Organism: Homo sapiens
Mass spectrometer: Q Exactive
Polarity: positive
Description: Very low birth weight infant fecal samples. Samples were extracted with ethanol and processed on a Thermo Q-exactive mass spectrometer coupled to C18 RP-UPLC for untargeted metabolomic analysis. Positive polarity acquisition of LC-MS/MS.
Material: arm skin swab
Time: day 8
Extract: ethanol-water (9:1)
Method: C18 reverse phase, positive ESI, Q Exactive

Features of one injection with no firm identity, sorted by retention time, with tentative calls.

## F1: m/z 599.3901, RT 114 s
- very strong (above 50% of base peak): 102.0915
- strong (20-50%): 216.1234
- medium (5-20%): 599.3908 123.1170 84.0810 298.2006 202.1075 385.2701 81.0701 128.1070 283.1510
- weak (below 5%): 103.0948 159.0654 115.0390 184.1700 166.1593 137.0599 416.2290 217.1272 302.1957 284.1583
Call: Small ions: 123.1170 C9H15+, 102.0915 C5H12NO+, 84.0810 C5H10N+, 81.0701 C6H9+. Ranked ion formulas (unconfirmed): C31H55N2O9+ 0.22.

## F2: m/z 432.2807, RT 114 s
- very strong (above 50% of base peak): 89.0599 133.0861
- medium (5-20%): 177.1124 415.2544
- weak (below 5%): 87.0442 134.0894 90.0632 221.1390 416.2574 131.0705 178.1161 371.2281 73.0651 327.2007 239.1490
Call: Likely Nonaethylene glycol, OCCOCCOCCOCCOCCOCCOCCOCCOCCO (C18H38O10, [M+NH4]+). Likely class: Organooxygen compounds.
Fragment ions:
415.2544 C18H39O10+
177.1124 C8H17O4+ (*CCOCCOCCOCCO)
133.0861 C6H13O3+ (*CCOCCOCCO)
89.0599 C4H9O2+ (*CCOCCO)
87.0442 C4H7O2+
Structure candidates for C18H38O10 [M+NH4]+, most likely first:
88% Nonaethylene glycol, OCCOCCOCCOCCOCCOCCOCCOCCOCCO
12% none of these

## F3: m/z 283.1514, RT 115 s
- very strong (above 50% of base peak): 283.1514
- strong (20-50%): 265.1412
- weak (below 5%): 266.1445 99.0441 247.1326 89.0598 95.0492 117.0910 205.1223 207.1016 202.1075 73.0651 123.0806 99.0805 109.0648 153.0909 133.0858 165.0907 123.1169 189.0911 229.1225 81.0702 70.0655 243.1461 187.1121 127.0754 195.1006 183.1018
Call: C13H24NaO5+; most likely C13H24O5 as [M+Na]+. No structure assigned.
Fragment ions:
283.1514 C13H24NaO5+ (precursor)
265.1412 C13H22NaO4+
205.1223 C13H17O2+
117.0910 C6H13O2+
99.0441 C5H7O2+
95.0492 C6H7O+
89.0598 C4H9O2+

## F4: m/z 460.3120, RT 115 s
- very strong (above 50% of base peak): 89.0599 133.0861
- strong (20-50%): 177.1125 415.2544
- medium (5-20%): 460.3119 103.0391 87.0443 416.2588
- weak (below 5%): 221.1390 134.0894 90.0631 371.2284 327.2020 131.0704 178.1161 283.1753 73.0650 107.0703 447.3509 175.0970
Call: Tentatively PEG-10EO, CCOCCOCCOCCOCCOCCOCCOCCOCCOCCO (C20H42O10, [M+NH4]+). Likely class: Organooxygen compounds.
Fragment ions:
460.3119 C20H46NO10+ (precursor)
415.2544 C18H39O10+
221.1390 C10H21O5+
177.1125 C8H17O4+
133.0861 C6H13O3+
103.0391 C4H7O3+
89.0599 C4H9O2+
87.0443 C4H7O2+
Structure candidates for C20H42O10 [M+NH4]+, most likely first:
55% PEG-10EO, CCOCCOCCOCCOCCOCCOCCOCCOCCOCCO
45% none of these

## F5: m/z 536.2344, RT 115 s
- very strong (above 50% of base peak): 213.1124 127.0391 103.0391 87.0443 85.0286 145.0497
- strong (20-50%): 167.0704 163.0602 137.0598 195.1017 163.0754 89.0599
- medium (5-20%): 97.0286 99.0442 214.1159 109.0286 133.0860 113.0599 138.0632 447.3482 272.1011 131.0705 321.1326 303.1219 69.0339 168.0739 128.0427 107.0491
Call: C23H38NO13+; most likely C23H34O13 as [M+NH4]+. No structure assigned.
Fragment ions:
213.1124 C11H17O4+
195.1017 C11H15O3+
167.0704 C9H11O3+
163.0754 C10H11O2+
163.0602 C6H11O5+
145.0497 C6H9O4+
137.0598 C8H9O2+
133.0860 C6H13O3+
131.0705 C6H11O3+
127.0391 C6H7O3+
113.0599 C6H9O2+
109.0286 C6H5O2+
107.0491 C7H7O+
103.0391 C4H7O3+
99.0442 C5H7O2+
97.0286 C5H5O2+
89.0599 C4H9O2+
87.0443 C4H7O2+
85.0286 C4H5O2+
69.0339 C4H5O+

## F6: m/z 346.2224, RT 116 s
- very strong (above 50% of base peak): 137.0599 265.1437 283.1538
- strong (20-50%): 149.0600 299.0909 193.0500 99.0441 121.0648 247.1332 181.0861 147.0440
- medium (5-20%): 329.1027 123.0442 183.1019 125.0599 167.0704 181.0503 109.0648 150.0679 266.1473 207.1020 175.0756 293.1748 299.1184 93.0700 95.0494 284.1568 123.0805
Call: C17H32NO6+; most likely C17H28O6 as [M+NH4]+. No structure assigned.
Fragment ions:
293.1748 C17H25O4+
283.1538 C15H23O5+
265.1437 C15H21O4+
247.1332 C15H19O3+
183.1019 C10H15O3+
181.0861 C10H13O3+
181.0503 C9H9O4+
175.0756 C11H11O2+
167.0704 C9H11O3+
150.0679 C9H10O2+•
149.0600 C9H9O2+
147.0440 C9H7O2+
137.0599 C8H9O2+
125.0599 C7H9O2+
123.0805 C8H11O+
123.0442 C7H7O2+
121.0648 C8H9O+
109.0648 C7H9O+
99.0441 C5H7O2+
95.0494 C6H7O+
93.0700 C7H9+

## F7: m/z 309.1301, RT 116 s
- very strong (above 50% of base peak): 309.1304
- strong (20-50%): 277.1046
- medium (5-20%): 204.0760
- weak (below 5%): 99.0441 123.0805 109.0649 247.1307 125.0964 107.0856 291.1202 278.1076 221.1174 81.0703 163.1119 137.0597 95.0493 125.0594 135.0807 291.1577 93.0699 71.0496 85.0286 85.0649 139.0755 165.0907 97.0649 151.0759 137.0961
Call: Best ion formula, uncertain: C14H22NaO6+.
Fragment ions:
309.1304 C14H22NaO6+ (precursor)
291.1202 C14H20NaO5+
277.1046 C13H18NaO5+
247.1307 C13H20NaO3+
221.1174 C13H17O3+
204.0760 C10H13NaO3+•
165.0907 C10H13O2+
163.1119 C11H15O+
151.0759 C9H11O2+
139.0755 C8H11O2+
137.0961 C9H13O+
137.0597 C8H9O2+
135.0807 C9H11O+
125.0964 C8H13O+
125.0594 C7H9O2+
123.0805 C8H11O+
109.0649 C7H9O+
107.0856 C8H11+
99.0441 C5H7O2+
97.0649 C6H9O+
95.0493 C6H7O+
93.0699 C7H9+
85.0649 C5H9O+
85.0286 C4H5O2+
81.0703 C6H9+
71.0496 C4H7O+

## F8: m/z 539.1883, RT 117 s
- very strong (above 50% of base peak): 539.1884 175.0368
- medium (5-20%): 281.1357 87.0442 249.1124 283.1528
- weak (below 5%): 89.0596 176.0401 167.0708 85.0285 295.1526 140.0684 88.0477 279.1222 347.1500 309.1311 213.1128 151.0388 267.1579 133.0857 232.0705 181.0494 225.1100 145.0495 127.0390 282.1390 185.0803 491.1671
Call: Best ion formula, uncertain: C27H32NaO10+. Another ion of the same compound would help confirm this.
Fragment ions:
539.1884 C27H32NaO10+ (precursor)
281.1357 C13H22NaO5+
249.1124 C14H17O4+
175.0368 C8H8NaO3+
167.0708 C9H11O3+
89.0596 C4H9O2+
87.0442 C4H7O2+

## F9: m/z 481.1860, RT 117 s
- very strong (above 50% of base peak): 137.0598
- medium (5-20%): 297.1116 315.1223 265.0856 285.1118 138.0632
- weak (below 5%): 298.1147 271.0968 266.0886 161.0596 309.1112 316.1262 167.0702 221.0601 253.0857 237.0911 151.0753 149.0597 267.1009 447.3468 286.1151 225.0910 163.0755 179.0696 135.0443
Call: Best ion formula, uncertain: C27H29O8+.
Fragment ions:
315.1223 C18H19O5+
297.1116 C18H17O4+
285.1118 C17H17O4+
265.0856 C17H13O3+
137.0598 C8H9O2+

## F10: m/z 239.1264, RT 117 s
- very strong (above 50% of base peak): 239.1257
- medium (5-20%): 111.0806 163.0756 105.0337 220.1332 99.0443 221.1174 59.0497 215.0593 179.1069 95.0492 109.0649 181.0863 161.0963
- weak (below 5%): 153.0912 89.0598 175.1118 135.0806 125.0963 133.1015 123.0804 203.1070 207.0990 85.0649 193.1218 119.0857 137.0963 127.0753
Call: Precursor loses CH2O2 to 193.1218. Small ions: 137.0963 C9H13O+, 135.0806 C9H11O+, 133.1015 C10H13+, 125.0963 C8H13O+, 119.0857 C9H11+, 111.0806 C7H11O+, 109.0649 C7H9O+, 99.0443 C5H7O2+, 89.0598 C4H9O2+, 85.0649 C5H9O+, 59.0497 C3H7O+. Possible markers: 89.0598 (polyethylene glycol unit). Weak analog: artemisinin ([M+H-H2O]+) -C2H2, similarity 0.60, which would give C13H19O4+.

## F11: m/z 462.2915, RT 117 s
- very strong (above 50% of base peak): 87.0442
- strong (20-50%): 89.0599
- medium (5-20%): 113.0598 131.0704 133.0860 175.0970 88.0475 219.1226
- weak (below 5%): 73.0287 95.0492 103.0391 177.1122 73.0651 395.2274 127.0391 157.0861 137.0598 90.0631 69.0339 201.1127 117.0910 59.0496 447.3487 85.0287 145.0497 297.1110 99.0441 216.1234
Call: C19H44NO11+; most likely C19H40O11 as [M+NH4]+. No structure assigned. Likely class: Organooxygen compounds.
Fragment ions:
219.1226 C10H19O5+
177.1122 C8H17O4+
175.0970 C8H15O4+
133.0860 C6H13O3+
131.0704 C6H11O3+
113.0598 C6H9O2+
103.0391 C4H7O3+
95.0492 C6H7O+
89.0599 C4H9O2+
87.0442 C4H7O2+
73.0651 C4H9O+
73.0287 C3H5O2+
Structure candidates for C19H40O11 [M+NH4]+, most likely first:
18% COC(O)COCCOCCOCCOCCOCCOCCOCCOCCO
5% OCCOCCOCCOCCOCCOCCOCCOCCOCCOCO
77% none of these

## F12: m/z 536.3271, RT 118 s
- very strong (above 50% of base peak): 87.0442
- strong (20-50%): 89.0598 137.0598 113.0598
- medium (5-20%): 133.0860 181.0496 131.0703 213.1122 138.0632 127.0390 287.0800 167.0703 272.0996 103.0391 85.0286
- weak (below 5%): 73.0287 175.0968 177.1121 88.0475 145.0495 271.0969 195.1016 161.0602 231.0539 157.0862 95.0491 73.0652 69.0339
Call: C22H50NO13+; most likely C22H46O13 as [M+NH4]+. No structure assigned.
Fragment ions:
271.0969 C16H15O4+
213.1122 C11H17O4+
195.1016 C11H15O3+
181.0496 C9H9O4+
177.1121 C8H17O4+
175.0968 C8H15O4+
167.0703 C9H11O3+
161.0602 C10H9O2+
145.0495 C6H9O4+
137.0598 C8H9O2+
133.0860 C6H13O3+
131.0703 C6H11O3+
127.0390 C6H7O3+
113.0598 C6H9O2+
103.0391 C4H7O3+
89.0598 C4H9O2+
87.0442 C4H7O2+
85.0286 C4H5O2+
73.0287 C3H5O2+

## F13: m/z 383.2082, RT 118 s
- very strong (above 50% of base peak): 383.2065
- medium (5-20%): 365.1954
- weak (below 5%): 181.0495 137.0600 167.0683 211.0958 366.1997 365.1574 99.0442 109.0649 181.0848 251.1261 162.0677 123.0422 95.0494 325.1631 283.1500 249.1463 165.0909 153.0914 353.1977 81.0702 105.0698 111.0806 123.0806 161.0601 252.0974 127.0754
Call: Precursor loses CH2O to 353.1977. Small ions: 123.0806 C8H11O+, 111.0806 C7H11O+, 109.0649 C7H9O+, 105.0698 C8H9+, 99.0442 C5H7O2+, 95.0494 C6H7O+, 81.0702 C6H9+.

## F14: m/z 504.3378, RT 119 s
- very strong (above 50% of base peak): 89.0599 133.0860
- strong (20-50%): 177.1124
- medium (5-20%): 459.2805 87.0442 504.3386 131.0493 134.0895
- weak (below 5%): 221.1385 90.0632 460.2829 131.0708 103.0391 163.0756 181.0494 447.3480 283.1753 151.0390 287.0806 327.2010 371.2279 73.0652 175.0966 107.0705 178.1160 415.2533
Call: Tentatively CCOCCOCCOCCOCCOCCOCCOCCOCCOCCOCCO (C22H46O11, [M+NH4]+). Likely class: Organooxygen compounds.
Fragment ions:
504.3386 C22H50NO11+ (precursor)
459.2805 C20H43O11+
221.1385 C10H21O5+
177.1124 C8H17O4+
133.0860 C6H13O3+
131.0493 C9H7O+
89.0599 C4H9O2+
87.0442 C4H7O2+
Structure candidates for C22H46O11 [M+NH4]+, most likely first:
63% CCOCCOCCOCCOCCOCCOCCOCCOCCOCCOCCO
3% OCCOCCOCCOCCOCCCCOCCOCCOCCOCCOCCO
34% none of these

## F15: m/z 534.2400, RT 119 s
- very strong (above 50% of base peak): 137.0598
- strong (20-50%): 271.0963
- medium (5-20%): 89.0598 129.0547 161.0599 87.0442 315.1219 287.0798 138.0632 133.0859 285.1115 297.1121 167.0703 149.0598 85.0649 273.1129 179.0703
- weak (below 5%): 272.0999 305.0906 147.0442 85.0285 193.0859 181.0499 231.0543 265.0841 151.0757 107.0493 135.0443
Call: Small ions: 89.0598 C4H9O2+, 87.0442 C4H7O2+, 85.0649 C5H9O+.

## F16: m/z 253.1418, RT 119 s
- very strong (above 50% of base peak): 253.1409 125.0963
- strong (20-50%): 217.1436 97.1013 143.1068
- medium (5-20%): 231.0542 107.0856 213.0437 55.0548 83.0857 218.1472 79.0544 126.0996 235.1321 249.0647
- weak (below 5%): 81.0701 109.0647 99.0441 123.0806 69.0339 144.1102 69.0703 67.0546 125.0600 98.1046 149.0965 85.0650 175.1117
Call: Best ion formula, uncertain: C12H22NaO4+. This spectrum alone may not be enough to confirm it.
Fragment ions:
253.1409 C12H22NaO4+ (precursor)
217.1436 C11H21O4+
175.1117 C12H15O+
149.0965 C10H13O+
143.1068 C8H15O2+
125.0963 C8H13O+
125.0600 C7H9O2+
123.0806 C8H11O+
109.0647 C7H9O+
107.0856 C8H11+
99.0441 C5H7O2+
97.1013 C7H13+
85.0650 C5H9O+
83.0857 C6H11+
81.0701 C6H9+
79.0544 C6H7+
69.0703 C5H9+
69.0339 C4H5O+
67.0546 C5H7+
55.0548 C4H7+

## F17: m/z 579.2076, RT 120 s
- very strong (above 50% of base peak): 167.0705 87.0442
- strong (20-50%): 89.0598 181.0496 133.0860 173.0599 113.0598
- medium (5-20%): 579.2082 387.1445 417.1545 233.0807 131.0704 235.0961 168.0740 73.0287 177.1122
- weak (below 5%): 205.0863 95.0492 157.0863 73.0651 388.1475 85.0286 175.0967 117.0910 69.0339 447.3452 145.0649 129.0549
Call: Best ion formula, uncertain: C28H35O13+.
Fragment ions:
579.2082 C28H35O13+ (precursor)
417.1545 C22H25O8+
387.1445 C21H23O7+
235.0961 C13H15O4+
233.0807 C13H13O4+
205.0863 C12H13O3+
181.0496 C9H9O4+
177.1122 C8H17O4+
173.0599 C11H9O2+
167.0705 C9H11O3+
157.0863 C8H13O3+
133.0860 C6H13O3+
131.0704 C6H11O3+
113.0598 C6H9O2+
95.0492 C6H7O+
89.0598 C4H9O2+
87.0442 C4H7O2+
73.0651 C4H9O+
73.0287 C3H5O2+

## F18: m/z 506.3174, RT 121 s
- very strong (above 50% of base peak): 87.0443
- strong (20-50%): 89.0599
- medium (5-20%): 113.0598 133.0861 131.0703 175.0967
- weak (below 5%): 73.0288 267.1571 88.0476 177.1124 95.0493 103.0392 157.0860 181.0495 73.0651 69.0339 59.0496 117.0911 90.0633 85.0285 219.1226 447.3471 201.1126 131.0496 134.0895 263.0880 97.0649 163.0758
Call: Best ion formula, uncertain: C21H48NO12+. Likely class: Organooxygen compounds.
Fragment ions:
177.1124 C8H17O4+
175.0967 C8H15O4+
133.0861 C6H13O3+
131.0703 C6H11O3+
113.0598 C6H9O2+
95.0493 C6H7O+
89.0599 C4H9O2+
87.0443 C4H7O2+
73.0288 C3H5O2+
Structure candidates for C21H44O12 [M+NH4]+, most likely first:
10% OCCOCCOCC(COCCOCCO)(COCCOCCO)COCCOCCO
5% COC(O)COCCOCCOCCOCCOCCOCCOCCOCCOCCO
85% none of these

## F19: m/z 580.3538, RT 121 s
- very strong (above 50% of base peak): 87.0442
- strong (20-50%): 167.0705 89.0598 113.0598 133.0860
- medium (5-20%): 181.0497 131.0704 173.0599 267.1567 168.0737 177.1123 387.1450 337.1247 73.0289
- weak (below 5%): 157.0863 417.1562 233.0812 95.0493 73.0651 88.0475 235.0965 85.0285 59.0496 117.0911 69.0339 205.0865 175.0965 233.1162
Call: Best ion formula, uncertain: C24H54NO14+.
Fragment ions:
235.0965 C13H15O4+
233.0812 C13H13O4+
181.0497 C9H9O4+
177.1123 C8H17O4+
173.0599 C11H9O2+
167.0705 C9H11O3+
157.0863 C8H13O3+
133.0860 C6H13O3+
131.0704 C6H11O3+
113.0598 C6H9O2+
95.0493 C6H7O+
89.0598 C4H9O2+
87.0442 C4H7O2+
85.0285 C4H5O2+
73.0651 C4H9O+
73.0289 C3H5O2+
Structure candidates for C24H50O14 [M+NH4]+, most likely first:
20% OCCOCCOCCOCCOCCOCCOOCCOCCOCCOCCOCCOCCO
5% OCCOCCOCCOCCOCCOCCOCCOCCOCCOCCOCCOCCOO
75% none of these
